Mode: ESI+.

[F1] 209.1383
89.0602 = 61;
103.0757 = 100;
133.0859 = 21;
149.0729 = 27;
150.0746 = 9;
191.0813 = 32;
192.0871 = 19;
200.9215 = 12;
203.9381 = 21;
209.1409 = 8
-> [M+H]+ of C9H20O5; a weak lead is COCCOCCOCCOCCO or something close to it. RT 83 s.
Peaks:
- 89.0602 C4H9O2+
- 103.0757 C5H11O2+
- 209.1409 C9H21O5+ precursor
Ranked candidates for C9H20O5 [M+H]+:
- COCCOCCOCCOCCO 0.34
- something else 0.66

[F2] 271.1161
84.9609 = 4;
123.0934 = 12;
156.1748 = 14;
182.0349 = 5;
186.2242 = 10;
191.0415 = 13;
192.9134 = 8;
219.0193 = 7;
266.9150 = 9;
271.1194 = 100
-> Composition C11H20NaO6+; not identified further. Another ion of the same compound would help confirm this. RT 82 s.

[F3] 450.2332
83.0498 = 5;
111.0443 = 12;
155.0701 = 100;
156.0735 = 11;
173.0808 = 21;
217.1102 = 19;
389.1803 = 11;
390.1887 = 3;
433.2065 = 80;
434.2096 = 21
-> Likely 1,4,7,14,17,20-hexaoxacyclohexacosane-8,13,21,26-tetrone, O=C1CCCCC(=O)OCCOCCOC(=O)CCCCC(=O)OCCOCCO1 (C20H32O10, [M+NH4]+). Likely class: Carboxylic acids and derivatives. RT 81 s.
Peaks:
- 83.0498 C5H7O+
- 111.0443 C6H7O2+
- 173.0808 C8H13O4+
- 389.1803 C18H29O9+ (loss of C2H7NO)
- 433.2065 C20H33O10+ (loss of NH3)
Ranked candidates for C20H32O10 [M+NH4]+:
- 1,4,7,14,17,20-hexaoxacyclohexacosane-8,13,21,26-tetrone, O=C1CCCCC(=O)OCCOCCOC(=O)CCCCC(=O)OCCOCCO1 0.74
- something else 0.26

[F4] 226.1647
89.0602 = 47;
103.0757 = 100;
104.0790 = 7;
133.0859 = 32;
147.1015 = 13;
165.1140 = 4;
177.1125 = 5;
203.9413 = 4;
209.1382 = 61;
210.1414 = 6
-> Likely COCCOCCOCCOCCO (C9H20O5, [M+NH4]+). Likely class: Organooxygen compounds. RT 78 s.
Peaks:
- 89.0602 C4H9O2+
- 103.0757 C5H11O2+ from *CCOCCOC
- 147.1015 C7H15O3+ from *CCOCCOCCOC
- 177.1125 C8H17O4+ (loss of CH7NO)
- 209.1382 C9H21O5+ (loss of NH3)
Ranked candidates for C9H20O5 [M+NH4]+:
- COCCOCCOCCOCCO 0.81
- something else 0.19

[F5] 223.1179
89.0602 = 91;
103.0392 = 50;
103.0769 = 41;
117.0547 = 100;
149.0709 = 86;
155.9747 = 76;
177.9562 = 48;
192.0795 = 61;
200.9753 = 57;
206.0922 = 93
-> [M+H]+ of C9H18O6; a weak lead is 2-[2-[2-(2-hydroxyethoxy)ethoxy]ethoxy]ethyl formate, O=COCCOCCOCCOCCO or something close to it. Some main peaks are unassigned, so the spectrum may be mixed. RT 75 s.

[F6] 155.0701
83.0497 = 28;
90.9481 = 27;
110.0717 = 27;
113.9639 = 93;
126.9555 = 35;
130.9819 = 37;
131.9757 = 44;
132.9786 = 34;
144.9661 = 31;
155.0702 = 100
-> Composition C8H11O3+; not identified further. May be an in-source fragment. Some main peaks are unassigned, so the spectrum may be mixed. RT 75 s.

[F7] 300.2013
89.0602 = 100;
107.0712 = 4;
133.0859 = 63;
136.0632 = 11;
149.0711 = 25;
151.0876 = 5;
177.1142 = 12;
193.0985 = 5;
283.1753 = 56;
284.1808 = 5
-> Likely Hexaethylene glycol, OCCOCCOCCOCCOCCOCCO (C12H26O7, [M+NH4]+). RT 77 s.
Peaks:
- 89.0602 C4H9O2+ from *CCOCCO
- 107.0712 C4H11O3+ from *OCCOCCO
- 283.1753 C12H27O7+ (loss of NH3)
Ranked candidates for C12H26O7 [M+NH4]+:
- Hexaethylene glycol, OCCOCCOCCOCCOCCOCCO 0.79
- something else 0.21

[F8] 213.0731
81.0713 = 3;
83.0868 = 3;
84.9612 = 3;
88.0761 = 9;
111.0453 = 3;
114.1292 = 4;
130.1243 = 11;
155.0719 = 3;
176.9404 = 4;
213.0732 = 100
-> Tentative composition C8H14NaO5+. A better scan would help confirm this. RT 80 s.

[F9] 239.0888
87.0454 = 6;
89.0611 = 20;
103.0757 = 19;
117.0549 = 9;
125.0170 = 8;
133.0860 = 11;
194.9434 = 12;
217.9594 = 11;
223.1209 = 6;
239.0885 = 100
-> Tentatively Lactone G (AA-DEG), O=C1CCCCC(=O)OCCOCCO1 (C10H16O5, [M+Na]+). Another ion of the same compound would help confirm this. RT 80 s.
Peaks:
- 87.0454 C4H7O2+
- 89.0611 C4H9O2+
- 103.0757 C5H11O2+
- 117.0549 C5H9O3+
- 239.0885 C10H16NaO5+ precursor

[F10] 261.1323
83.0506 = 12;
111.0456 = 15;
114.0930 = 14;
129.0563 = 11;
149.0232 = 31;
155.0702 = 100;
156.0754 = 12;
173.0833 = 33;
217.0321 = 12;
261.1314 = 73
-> Probably not a sample metabolite as such: magnesium adduct ion, MgC12H19N3O2+. RT 81 s.

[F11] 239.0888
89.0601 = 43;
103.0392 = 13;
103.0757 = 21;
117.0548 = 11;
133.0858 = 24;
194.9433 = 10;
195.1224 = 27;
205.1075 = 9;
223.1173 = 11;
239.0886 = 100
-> Tentatively Lactone G (AA-DEG), O=C1CCCCC(=O)OCCOCCO1 (C10H16O5, [M+Na]+). Another ion of the same compound would help confirm this. RT 74 s.
Peaks:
- 89.0601 C4H9O2+
- 103.0392 C4H7O3+
- 103.0757 C5H11O2+
- 117.0548 C5H9O3+
- 239.0886 C10H16NaO5+ precursor

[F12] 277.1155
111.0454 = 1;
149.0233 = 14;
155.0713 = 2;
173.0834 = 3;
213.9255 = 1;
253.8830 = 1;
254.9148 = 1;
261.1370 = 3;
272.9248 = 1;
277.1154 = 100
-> [M+Na]+ of C12H18N2O4; a weak lead is Cc1ccc(NC(=O)OCCOCCO)cc1N or something close to it. Likely class: Benzene and substituted derivatives. Another ion of the same compound would help confirm this. RT 80 s.
Peaks:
- 111.0454 C6H7O2+
- 149.0233 C8H5O3+
- 277.1154 C12H18N2NaO4+ precursor

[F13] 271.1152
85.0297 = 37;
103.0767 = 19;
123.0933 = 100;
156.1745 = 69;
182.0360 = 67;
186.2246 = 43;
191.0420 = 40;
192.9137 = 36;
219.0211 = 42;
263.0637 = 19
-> Composition C11H20NaO6+; not identified further. Another ion of the same compound would help confirm this. RT 76 s.

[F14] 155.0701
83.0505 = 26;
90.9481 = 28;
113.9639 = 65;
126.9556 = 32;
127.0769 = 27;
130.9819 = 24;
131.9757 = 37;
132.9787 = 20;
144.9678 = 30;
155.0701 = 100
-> Tentative composition C8H11O3+. A better scan would help confirm this. Some main peaks are unassigned, so the spectrum may be mixed. RT 82 s.

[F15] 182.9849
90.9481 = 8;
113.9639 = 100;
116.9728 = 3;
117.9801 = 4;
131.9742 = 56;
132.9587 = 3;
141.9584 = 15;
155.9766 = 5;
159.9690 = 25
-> Reads as inorganic or metal-containing ion. RT 79 s.

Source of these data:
Organism: Homo sapiens
Mass spectrometer: Q Exactive
Preparation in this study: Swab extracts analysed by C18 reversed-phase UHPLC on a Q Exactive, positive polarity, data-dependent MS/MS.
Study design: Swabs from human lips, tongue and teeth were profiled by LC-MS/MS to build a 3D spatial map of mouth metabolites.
Material: mouth swab
Method: C18 RP-UHPLC, Q Exactive, positive mode
Title: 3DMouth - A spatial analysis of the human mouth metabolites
